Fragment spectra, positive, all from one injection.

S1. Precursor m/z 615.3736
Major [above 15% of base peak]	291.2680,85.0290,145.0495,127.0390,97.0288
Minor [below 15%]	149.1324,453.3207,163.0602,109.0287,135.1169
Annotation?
C32H55O11+; most likely C32H54O11 as [M+H]+. No structure assigned. Retention time: 278 s.
Fragment ions: 85.0290 C4H5O2+; 97.0288 C5H5O2+; 109.0287 C6H5O2+; 127.0390 C6H7O3+; 135.1169 C10H15+; 145.0495 C6H9O4+; 149.1324 C11H17+; 163.0602 C6H11O5+; 291.2680 C20H35O+; 453.3207 C26H45O6+

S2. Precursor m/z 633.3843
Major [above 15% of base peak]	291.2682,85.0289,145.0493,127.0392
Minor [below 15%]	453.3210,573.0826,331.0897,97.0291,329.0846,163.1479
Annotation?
C32H57O12+; most likely C32H56O12 as [M+H]+. No structure assigned. Retention time: 279 s.
Fragment ions: 85.0289 C4H5O2+; 97.0291 C5H5O2+; 127.0392 C6H7O3+; 145.0493 C6H9O4+; 163.1479 C12H19+; 291.2682 C20H35O+; 453.3210 C26H45O6+

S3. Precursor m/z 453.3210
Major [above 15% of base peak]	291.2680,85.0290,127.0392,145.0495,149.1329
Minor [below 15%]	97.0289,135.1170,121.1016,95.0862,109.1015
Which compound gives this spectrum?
Best ion formula, uncertain: C26H45O6+. Retention time: 279 s.
Fragment ions: 85.0290 C4H5O2+; 95.0862 C7H11+; 97.0289 C5H5O2+; 109.1015 C8H13+; 121.1016 C9H13+; 127.0392 C6H7O3+; 135.1170 C10H15+; 145.0495 C6H9O4+; 149.1329 C11H17+; 291.2680 C20H35O+

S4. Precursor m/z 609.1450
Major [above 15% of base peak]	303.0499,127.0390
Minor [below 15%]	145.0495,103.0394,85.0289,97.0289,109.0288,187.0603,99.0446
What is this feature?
Tentatively CC(O)(CC(=O)O)CC(=O)OCC1OC(Oc2c(-c3ccc(O)c(O)c3)oc3cc(O)cc(O)c3c2=O)C(O)C(O)C1O or a related isomer (C27H28O16, [M+H]+). Retention time: 280 s.
Fragment ions: 85.0289 C4H5O2+; 97.0289 C5H5O2+; 103.0394 C4H7O3+; 109.0288 C6H5O2+; 127.0390 C6H7O3+; 145.0495 C6H9O4+; 303.0499 C15H11O7+
Chance of each structure for C27H28O16 [M+H]+: CC(O)(CC(=O)O)CC(=O)OCC1OC(Oc2c(-c3ccc(O)c(O)c3)oc3cc(O)cc(O)c3c2=O)C(O)C(O)C1O (34%); not listed (66%)

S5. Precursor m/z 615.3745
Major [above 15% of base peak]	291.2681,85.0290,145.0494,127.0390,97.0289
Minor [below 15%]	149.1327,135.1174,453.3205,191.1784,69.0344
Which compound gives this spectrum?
C32H55O11+; most likely C32H54O11 as [M+H]+. No structure assigned. Retention time: 281 s.
Fragment ions: 69.0344 C4H5O+; 85.0290 C4H5O2+; 97.0289 C5H5O2+; 127.0390 C6H7O3+; 135.1174 C10H15+; 145.0494 C6H9O4+; 149.1327 C11H17+; 291.2681 C20H35O+; 453.3205 C26H45O6+

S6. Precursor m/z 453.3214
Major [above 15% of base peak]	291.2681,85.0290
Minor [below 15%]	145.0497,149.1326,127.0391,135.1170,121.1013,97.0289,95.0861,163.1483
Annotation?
Best ion formula, uncertain: C26H45O6+. Retention time: 281 s.
Fragment ions: 85.0290 C4H5O2+; 95.0861 C7H11+; 97.0289 C5H5O2+; 121.1013 C9H13+; 127.0391 C6H7O3+; 135.1170 C10H15+; 145.0497 C6H9O4+; 149.1326 C11H17+; 163.1483 C12H19+; 291.2681 C20H35O+

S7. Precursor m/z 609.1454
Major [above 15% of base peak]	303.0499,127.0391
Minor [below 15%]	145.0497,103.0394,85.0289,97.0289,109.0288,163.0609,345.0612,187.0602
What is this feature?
Tentatively CC(O)(CC(=O)O)CC(=O)OCC1OC(Oc2c(-c3ccc(O)c(O)c3)oc3cc(O)cc(O)c3c2=O)C(O)C(O)C1O or a related isomer (C27H28O16, [M+H]+). Retention time: 282 s.
Fragment ions: 85.0289 C4H5O2+; 97.0289 C5H5O2+; 103.0394 C4H7O3+; 109.0288 C6H5O2+; 127.0391 C6H7O3+; 145.0497 C6H9O4+; 303.0499 C15H11O7+
Chance of each structure for C27H28O16 [M+H]+: CC(O)(CC(=O)O)CC(=O)OCC1OC(Oc2c(-c3ccc(O)c(O)c3)oc3cc(O)cc(O)c3c2=O)C(O)C(O)C1O (34%); not listed (66%)

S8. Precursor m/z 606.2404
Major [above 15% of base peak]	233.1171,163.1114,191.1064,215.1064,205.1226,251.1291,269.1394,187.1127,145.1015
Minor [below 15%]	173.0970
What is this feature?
C26H40NO15+; most likely C26H36O15 as [M+NH4]+. No structure assigned. Retention time: 283 s.
Fragment ions: 145.1015 C11H13+; 163.1114 C11H15O+; 173.0970 C12H13O+; 187.1127 C13H15O+; 191.1064 C12H15O2+; 205.1226 C13H17O2+; 215.1064 C14H15O2+; 233.1171 C14H17O3+; 251.1291 C14H19O4+; 269.1394 C14H21O5+

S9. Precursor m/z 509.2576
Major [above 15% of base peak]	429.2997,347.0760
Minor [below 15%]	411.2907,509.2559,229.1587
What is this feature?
Best ion formula, uncertain: C27H41O7S+. Retention time: 283 s.
Fragment ions: 411.2907 C27H39O3+ (H2O4S lost); 429.2997 C27H41O4+ (SO3 lost); 509.2559 C27H41O7S+ precursor

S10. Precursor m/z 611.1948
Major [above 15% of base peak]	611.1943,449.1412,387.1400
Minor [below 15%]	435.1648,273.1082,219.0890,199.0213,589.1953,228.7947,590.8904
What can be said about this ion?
Best ion formula, uncertain: C26H36NaO15+. Retention time: 284 s.
Fragment ions: 199.0213 C6H8NaO6+; 387.1400 C19H24NaO7+; 449.1412 C20H26NaO10+; 611.1943 C26H36NaO15+ precursor

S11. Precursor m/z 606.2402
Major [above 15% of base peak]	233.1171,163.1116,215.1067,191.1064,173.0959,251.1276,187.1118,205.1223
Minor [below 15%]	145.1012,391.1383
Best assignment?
C26H40NO15+; most likely C26H36O15 as [M+NH4]+. No structure assigned. Retention time: 286 s.
Fragment ions: 145.1012 C11H13+; 163.1116 C11H15O+; 173.0959 C12H13O+; 187.1118 C13H15O+; 191.1064 C12H15O2+; 205.1223 C13H17O2+; 215.1067 C14H15O2+; 233.1171 C14H17O3+; 251.1276 C14H19O4+

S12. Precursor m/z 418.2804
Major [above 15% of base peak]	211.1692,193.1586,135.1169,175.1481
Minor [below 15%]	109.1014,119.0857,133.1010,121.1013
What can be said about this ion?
C21H40NO7+; most likely C21H36O7 as [M+NH4]+. No structure assigned. Retention time: 287 s.
Fragment ions: 109.1014 C8H13+; 119.0857 C9H11+; 135.1169 C10H15+; 175.1481 C13H19+; 193.1586 C13H21O+; 211.1692 C13H23O2+

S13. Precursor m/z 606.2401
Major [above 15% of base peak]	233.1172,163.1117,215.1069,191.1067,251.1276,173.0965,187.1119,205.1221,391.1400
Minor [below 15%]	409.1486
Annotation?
C26H40NO15+; most likely C26H36O15 as [M+NH4]+. No structure assigned. Retention time: 287 s.
Fragment ions: 163.1117 C11H15O+; 173.0965 C12H13O+; 187.1119 C13H15O+; 191.1067 C12H15O2+; 205.1221 C13H17O2+; 215.1069 C14H15O2+; 233.1172 C14H17O3+; 251.1276 C14H19O4+; 409.1486 C20H25O9+

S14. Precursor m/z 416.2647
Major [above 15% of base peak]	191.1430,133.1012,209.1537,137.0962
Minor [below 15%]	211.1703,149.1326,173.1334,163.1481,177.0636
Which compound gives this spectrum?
C21H38NO7+; most likely C21H34O7 as [M+NH4]+. No structure assigned. Retention time: 287 s.
Fragment ions: 133.1012 C10H13+; 137.0962 C9H13O+; 149.1326 C11H17+; 191.1430 C13H19O+; 209.1537 C13H21O2+; 211.1703 C13H23O2+

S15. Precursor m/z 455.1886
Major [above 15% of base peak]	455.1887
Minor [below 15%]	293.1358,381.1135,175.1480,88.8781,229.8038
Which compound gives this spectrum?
Best ion formula, uncertain: C20H32NaO10+. Retention time: 290 s.
Fragment ions: 175.1480 C13H19+; 293.1358 C14H22NaO5+; 455.1887 C20H32NaO10+ precursor
Chance of each structure for C20H32O10 [M+Na]+: COC1=C(OC)C(O)C(CC=C(C)COC2OC(CO)C(O)C(O)C2O)C(C)C1=O (11%); not listed (89%)

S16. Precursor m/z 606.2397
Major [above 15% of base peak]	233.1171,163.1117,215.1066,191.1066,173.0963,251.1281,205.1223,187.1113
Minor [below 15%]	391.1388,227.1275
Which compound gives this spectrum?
C26H40NO15+; most likely C26H36O15 as [M+NH4]+. No structure assigned. Retention time: 290 s.
Fragment ions: 163.1117 C11H15O+; 173.0963 C12H13O+; 187.1113 C13H15O+; 191.1066 C12H15O2+; 205.1223 C13H17O2+; 215.1066 C14H15O2+; 227.1275 C12H19O4+; 233.1171 C14H17O3+; 251.1281 C14H19O4+

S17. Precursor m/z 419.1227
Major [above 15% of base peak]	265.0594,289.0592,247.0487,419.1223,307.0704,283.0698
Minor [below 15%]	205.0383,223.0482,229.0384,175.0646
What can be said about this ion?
Likely metal adduct ion. Retention time: 290 s.

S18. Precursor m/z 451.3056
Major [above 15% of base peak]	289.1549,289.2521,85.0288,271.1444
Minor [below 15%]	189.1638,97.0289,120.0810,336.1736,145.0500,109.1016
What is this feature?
Composition C26H43O6+; not identified further. A better scan would help confirm this. Some main peaks are unassigned, so the spectrum may be mixed. Retention time: 292 s.

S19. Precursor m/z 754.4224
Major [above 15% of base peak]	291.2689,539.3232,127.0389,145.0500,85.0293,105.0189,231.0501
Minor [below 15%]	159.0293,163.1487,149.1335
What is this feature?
By mass alone: 163.1487 C12H19+, 105.0189 C3H5O4+, 85.0293 C4H5O2+. Retention time: 293 s.

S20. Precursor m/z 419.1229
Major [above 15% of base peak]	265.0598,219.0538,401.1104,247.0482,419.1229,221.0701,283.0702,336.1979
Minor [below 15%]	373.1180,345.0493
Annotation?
Likely metal adduct ion. Retention time: 297 s.

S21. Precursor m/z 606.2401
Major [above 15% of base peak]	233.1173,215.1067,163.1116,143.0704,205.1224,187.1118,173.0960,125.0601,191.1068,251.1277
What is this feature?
C26H40NO15+; most likely C26H36O15 as [M+NH4]+. No structure assigned. Retention time: 297 s.
Fragment ions: 125.0601 C7H9O2+; 143.0704 C7H11O3+; 163.1116 C11H15O+; 173.0960 C12H13O+; 187.1118 C13H15O+; 191.1068 C12H15O2+; 205.1224 C13H17O2+; 215.1067 C14H15O2+; 233.1173 C14H17O3+; 251.1277 C14H19O4+

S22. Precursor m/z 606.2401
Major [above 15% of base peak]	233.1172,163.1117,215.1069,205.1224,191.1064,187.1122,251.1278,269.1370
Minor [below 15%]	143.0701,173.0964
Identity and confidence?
C26H40NO15+; most likely C26H36O15 as [M+NH4]+. No structure assigned. Retention time: 299 s.
Fragment ions: 143.0701 C7H11O3+; 163.1117 C11H15O+; 173.0964 C12H13O+; 187.1122 C13H15O+; 191.1064 C12H15O2+; 205.1224 C13H17O2+; 215.1069 C14H15O2+; 233.1172 C14H17O3+; 251.1278 C14H19O4+

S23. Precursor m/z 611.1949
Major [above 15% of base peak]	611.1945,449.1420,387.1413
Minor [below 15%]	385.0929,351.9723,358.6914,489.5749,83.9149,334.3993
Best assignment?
Best ion formula, uncertain: C26H36NaO15+. Retention time: 300 s.
Fragment ions: 387.1413 C19H24NaO7+; 449.1420 C20H26NaO10+; 611.1945 C26H36NaO15+ precursor

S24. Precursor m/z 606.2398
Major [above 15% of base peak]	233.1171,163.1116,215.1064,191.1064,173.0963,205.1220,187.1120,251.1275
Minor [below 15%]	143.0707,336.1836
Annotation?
C26H40NO15+; most likely C26H36O15 as [M+NH4]+. No structure assigned. Retention time: 300 s.
Fragment ions: 143.0707 C7H11O3+; 163.1116 C11H15O+; 173.0963 C12H13O+; 187.1120 C13H15O+; 191.1064 C12H15O2+; 205.1220 C13H17O2+; 215.1064 C14H15O2+; 233.1171 C14H17O3+; 251.1275 C14H19O4+

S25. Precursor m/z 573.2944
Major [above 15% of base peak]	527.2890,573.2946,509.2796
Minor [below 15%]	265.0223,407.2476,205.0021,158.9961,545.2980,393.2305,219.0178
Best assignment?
Precursor loses CH2O2 to 527.2890, CH2O2 + H2O to 509.2796. Retention time: 306 s.

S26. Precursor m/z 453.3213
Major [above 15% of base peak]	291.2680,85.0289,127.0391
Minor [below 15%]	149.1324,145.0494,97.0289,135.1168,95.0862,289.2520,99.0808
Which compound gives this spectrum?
Best ion formula, uncertain: C26H45O6+. Retention time: 307 s.
Fragment ions: 85.0289 C4H5O2+; 95.0862 C7H11+; 97.0289 C5H5O2+; 99.0808 C6H11O+; 127.0391 C6H7O3+; 135.1168 C10H15+; 145.0494 C6H9O4+; 149.1324 C11H17+; 289.2520 C20H33O+; 291.2680 C20H35O+

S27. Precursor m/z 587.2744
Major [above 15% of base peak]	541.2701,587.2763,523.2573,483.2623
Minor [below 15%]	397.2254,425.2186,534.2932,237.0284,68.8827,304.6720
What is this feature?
Precursor loses CH2O2 to 541.2701, CH2O2 + H2O to 523.2573. Ranked ion formulas (unconfirmed): C32H40N2NaO7+, score 0.09. Retention time: 311 s.

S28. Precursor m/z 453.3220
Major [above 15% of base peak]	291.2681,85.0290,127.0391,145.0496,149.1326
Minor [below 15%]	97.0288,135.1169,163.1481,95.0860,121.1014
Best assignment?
Best ion formula, uncertain: C26H45O6+. Retention time: 329 s.
Fragment ions: 85.0290 C4H5O2+; 95.0860 C7H11+; 97.0288 C5H5O2+; 121.1014 C9H13+; 127.0391 C6H7O3+; 135.1169 C10H15+; 145.0496 C6H9O4+; 149.1326 C11H17+; 163.1481 C12H19+; 291.2681 C20H35O+

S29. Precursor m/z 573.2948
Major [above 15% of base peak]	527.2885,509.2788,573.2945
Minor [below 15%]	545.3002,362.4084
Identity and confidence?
C34H41N2O6+; most likely C34H40N2O6 as [M+H]+. No structure assigned. Retention time: 329 s.
Fragment ions: 509.2788 C33H37N2O3+ (CH2O2 + H2O lost); 527.2885 C33H39N2O4+ (CH2O2 lost); 545.3002 C33H41N2O5+ (CO lost); 573.2945 C34H41N2O6+ precursor
Chance of each structure for C34H40N2O6 [M+H]+: CC(C)=CCCC(C)=CCCC1(C)Oc2c(c(O)cc3c2CN(C(Cc2c[nH]c4ccccc24)C(=O)O)C3=O)CC1O (41%); not listed (59%)

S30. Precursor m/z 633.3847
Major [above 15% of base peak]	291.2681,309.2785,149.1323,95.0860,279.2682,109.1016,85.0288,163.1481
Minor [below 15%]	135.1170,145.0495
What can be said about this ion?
C32H57O12+; most likely C32H56O12 as [M+H]+. No structure assigned. Likely class: Prenol lipids. Retention time: 331 s.
Fragment ions: 85.0288 C4H5O2+; 95.0860 C7H11+; 109.1016 C8H13+; 135.1170 C10H15+; 145.0495 C6H9O4+; 149.1323 C11H17+; 163.1481 C12H19+; 279.2682 C19H35O+; 291.2681 C20H35O+; 309.2785 C20H37O2+

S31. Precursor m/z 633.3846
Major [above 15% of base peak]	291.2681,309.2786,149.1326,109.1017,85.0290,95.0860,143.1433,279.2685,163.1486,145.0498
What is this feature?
C32H57O12+; most likely C32H56O12 as [M+H]+. No structure assigned. Retention time: 332 s.
Fragment ions: 85.0290 C4H5O2+; 95.0860 C7H11+; 109.1017 C8H13+; 143.1433 C9H19O+; 145.0498 C6H9O4+; 149.1326 C11H17+; 163.1486 C12H19+; 279.2685 C19H35O+; 291.2681 C20H35O+; 309.2786 C20H37O2+

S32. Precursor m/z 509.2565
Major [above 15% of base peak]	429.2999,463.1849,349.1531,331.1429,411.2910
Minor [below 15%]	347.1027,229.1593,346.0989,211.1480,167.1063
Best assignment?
Best ion formula, uncertain: C27H41O7S+. A better scan would help confirm this. Some main peaks are unassigned, so the spectrum may be mixed. Retention time: 334 s.

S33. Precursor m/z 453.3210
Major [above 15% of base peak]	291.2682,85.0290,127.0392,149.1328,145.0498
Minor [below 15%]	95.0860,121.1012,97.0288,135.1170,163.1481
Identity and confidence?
Best ion formula, uncertain: C26H45O6+. Retention time: 335 s.
Fragment ions: 85.0290 C4H5O2+; 95.0860 C7H11+; 97.0288 C5H5O2+; 121.1012 C9H13+; 127.0392 C6H7O3+; 135.1170 C10H15+; 145.0498 C6H9O4+; 149.1328 C11H17+; 163.1481 C12H19+; 291.2682 C20H35O+

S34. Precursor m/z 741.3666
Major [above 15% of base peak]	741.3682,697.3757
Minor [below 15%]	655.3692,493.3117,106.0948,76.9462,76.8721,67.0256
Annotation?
Best ion formula, uncertain: C35H58NaO15+. Retention time: 344 s.
Fragment ions: 493.3117 C26H46NaO7+; 697.3757 C34H58NaO13+ (CO2 lost); 741.3682 C35H58NaO15+ precursor

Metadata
Source: Aeonium
Acquired on: Orbitrap Fusion
Sample: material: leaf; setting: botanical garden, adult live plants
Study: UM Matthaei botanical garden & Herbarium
